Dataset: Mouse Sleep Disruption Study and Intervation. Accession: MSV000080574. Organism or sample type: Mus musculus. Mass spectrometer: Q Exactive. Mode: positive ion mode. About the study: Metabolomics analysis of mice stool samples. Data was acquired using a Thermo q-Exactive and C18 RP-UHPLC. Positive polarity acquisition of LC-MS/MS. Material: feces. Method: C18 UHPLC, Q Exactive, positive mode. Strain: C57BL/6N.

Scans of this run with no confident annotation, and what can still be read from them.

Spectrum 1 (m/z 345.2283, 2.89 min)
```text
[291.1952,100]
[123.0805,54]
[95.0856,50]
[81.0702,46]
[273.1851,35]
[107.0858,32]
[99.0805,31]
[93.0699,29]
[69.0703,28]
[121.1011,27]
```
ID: Fragments with one fitting formula: 123.0805 C8H11O+, 107.0858 C8H11+, 99.0805 C6H11O+, 95.0856 C7H11+, 93.0699 C7H9+, 81.0702 C6H9+, 69.0703 C5H9+. Tentative formulas, best first: C19H29N4O2+, score 0.40. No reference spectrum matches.

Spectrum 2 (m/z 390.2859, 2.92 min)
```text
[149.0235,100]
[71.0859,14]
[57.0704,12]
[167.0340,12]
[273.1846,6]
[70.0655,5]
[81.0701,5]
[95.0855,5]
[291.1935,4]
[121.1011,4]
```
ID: Best ion formula, uncertain: C20H40NO6+. This scan alone may not settle the call.
Assigned peaks: 57.0704 C4H9+ | 71.0859 C5H11+ | 81.0701 C6H9+ | 95.0855 C7H11+ | 149.0235 C8H5O3+ | 167.0340 C8H7O4+ | 273.1846 C18H25O2+

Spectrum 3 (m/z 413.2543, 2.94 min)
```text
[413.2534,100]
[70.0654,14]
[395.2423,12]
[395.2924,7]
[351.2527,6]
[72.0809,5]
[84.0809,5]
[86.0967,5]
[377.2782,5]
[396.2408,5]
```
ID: Best ion formula, uncertain: C23H33N4O3+. Another ion of the same compound would help confirm this.
Assigned peaks: 70.0654 C4H8N+ | 72.0809 C4H10N+ | 84.0809 C5H10N+ | 86.0967 C5H12N+ | 413.2534 C23H33N4O3+ (precursor)

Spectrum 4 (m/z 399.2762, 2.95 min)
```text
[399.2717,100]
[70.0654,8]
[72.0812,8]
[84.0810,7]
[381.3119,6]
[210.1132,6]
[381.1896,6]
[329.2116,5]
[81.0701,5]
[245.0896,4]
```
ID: Fragments with one fitting formula: 84.0810 C5H10N+, 81.0701 C6H9+, 72.0812 C4H10N+, 70.0654 C4H8N+. Possible markers: 84.0810 (lysine or pipecolate immonium), 70.0654 (proline immonium). Tentative formulas, best first: C23H35N4O2+, score 0.12. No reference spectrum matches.

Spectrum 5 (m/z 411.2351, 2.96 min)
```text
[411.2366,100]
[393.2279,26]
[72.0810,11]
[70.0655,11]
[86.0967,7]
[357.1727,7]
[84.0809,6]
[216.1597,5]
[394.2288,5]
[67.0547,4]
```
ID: Fragments with one fitting formula: 86.0967 C5H12N+, 84.0809 C5H10N+, 72.0810 C4H10N+, 70.0655 C4H8N+, 67.0547 C5H7+. Possible markers: 86.0967 (leucine or isoleucine immonium), 84.0809 (lysine or pipecolate immonium), 70.0655 (proline immonium). No formula scored well. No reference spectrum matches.

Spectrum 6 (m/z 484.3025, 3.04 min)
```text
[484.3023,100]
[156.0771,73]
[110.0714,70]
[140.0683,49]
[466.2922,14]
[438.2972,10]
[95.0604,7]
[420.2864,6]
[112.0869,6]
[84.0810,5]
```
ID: C24H42N3O7+; most likely C24H41N3O7 as [M+H]+. No structure assigned. Class: Carboxylic acids and derivatives. This scan alone may not settle the call.
Assigned peaks: 84.0810 C5H10N+ | 95.0604 C5H7N2+ | 110.0714 C5H8N3+ | 112.0869 C5H10N3+ | 156.0771 C6H10N3O2+ | 420.2864 C23H38N3O4+ | 438.2972 C23H40N3O5+ | 466.2922 C24H40N3O6+ | 484.3023 C24H42N3O7+ (precursor)

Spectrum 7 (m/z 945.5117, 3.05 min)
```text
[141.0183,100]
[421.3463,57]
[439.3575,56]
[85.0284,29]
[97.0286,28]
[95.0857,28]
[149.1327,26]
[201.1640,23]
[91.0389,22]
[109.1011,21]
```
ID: Fragments with one fitting formula: 149.1327 C11H17+, 109.1011 C8H13+, 97.0286 C5H5O2+, 95.0857 C7H11+, 91.0389 C3H7O3+, 85.0284 C4H5O2+. No formula scored well. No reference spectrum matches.

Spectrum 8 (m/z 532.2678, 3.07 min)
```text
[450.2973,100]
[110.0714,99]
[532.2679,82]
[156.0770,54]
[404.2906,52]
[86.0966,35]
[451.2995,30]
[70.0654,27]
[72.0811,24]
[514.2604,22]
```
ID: Fragments with one fitting formula: 110.0714 C5H8N3+, 86.0966 C5H12N+, 72.0811 C4H10N+, 70.0654 C4H8N+. Possible markers: 110.0714 (histidine immonium), 86.0966 (leucine or isoleucine immonium), 70.0654 (proline immonium). Tentative formulas, best first: C24H42N3O8S+, score 0.43. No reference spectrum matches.

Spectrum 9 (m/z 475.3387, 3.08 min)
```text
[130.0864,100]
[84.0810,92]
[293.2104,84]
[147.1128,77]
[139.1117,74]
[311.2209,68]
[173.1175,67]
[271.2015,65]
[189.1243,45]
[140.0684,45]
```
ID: Fragments with one fitting formula: 173.1175 C9H17O3+, 147.1128 C6H15N2O2+, 130.0864 C6H12NO2+, 84.0810 C5H10N+. Possible markers: 84.0810 (lysine or pipecolate immonium). No formula scored well. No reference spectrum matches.

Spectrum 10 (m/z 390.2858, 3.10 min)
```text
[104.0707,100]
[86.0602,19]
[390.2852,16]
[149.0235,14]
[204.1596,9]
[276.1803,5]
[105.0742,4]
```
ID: Tentative formulas, best first: C20H40NO6+, score 0.75. If C20H40NO6+: assigned ions: 276.1803 C13H26NO5+, 204.1596 C10H22NO3+, 149.0235 C8H5O3+. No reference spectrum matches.

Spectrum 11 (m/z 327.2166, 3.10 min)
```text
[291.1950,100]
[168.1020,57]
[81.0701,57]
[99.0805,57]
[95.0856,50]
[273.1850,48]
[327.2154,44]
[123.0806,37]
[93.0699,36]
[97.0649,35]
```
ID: Mass differences fit 2 H2O to 291.1950, 3 H2O to 273.1850. Fragments with one fitting formula: 123.0806 C8H11O+, 99.0805 C6H11O+, 97.0649 C6H9O+, 95.0856 C7H11+, 93.0699 C7H9+, 81.0701 C6H9+. No formula scored well. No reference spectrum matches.

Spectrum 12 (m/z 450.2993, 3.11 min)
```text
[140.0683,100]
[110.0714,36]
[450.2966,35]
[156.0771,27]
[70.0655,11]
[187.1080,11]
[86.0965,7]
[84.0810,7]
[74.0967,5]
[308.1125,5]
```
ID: Fragments with one fitting formula: 110.0714 C5H8N3+, 86.0965 C5H12N+, 84.0810 C5H10N+, 74.0967 C4H12N+, 70.0655 C4H8N+. Possible markers: 110.0714 (histidine immonium). No formula scored well. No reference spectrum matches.

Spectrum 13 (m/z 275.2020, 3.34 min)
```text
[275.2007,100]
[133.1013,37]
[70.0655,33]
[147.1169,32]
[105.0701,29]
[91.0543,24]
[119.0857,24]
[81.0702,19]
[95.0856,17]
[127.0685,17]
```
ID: Fragments with one fitting formula: 147.1169 C11H15+, 119.0857 C9H11+, 105.0701 C8H9+, 95.0856 C7H11+, 91.0543 C7H7+, 81.0702 C6H9+, 70.0655 C4H8N+. Possible markers: 91.0543 (benzyl or tropylium), 70.0655 (proline immonium). No formula scored well. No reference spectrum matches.

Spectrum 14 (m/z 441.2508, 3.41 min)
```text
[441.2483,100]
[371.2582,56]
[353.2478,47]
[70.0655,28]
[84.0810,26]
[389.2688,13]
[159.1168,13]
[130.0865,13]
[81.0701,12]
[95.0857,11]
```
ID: Fragments with one fitting formula: 159.1168 C12H15+, 130.0865 C6H12NO2+, 95.0857 C7H11+, 84.0810 C5H10N+, 81.0701 C6H9+, 70.0655 C4H8N+. Possible markers: 84.0810 (lysine or pipecolate immonium), 70.0655 (proline immonium). Tentative formulas, best first: C24H33N4O4+, score 0.16. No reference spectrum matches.

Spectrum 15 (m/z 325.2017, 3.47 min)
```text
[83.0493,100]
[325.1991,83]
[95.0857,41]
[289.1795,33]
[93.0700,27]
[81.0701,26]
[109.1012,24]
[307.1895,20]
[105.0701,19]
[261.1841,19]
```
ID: Mass differences fit 2 H2O to 289.1795. Fragments with one fitting formula: 109.1012 C8H13+, 105.0701 C8H9+, 95.0857 C7H11+, 93.0700 C7H9+, 83.0493 C5H7O+, 81.0701 C6H9+. No formula scored well. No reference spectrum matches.
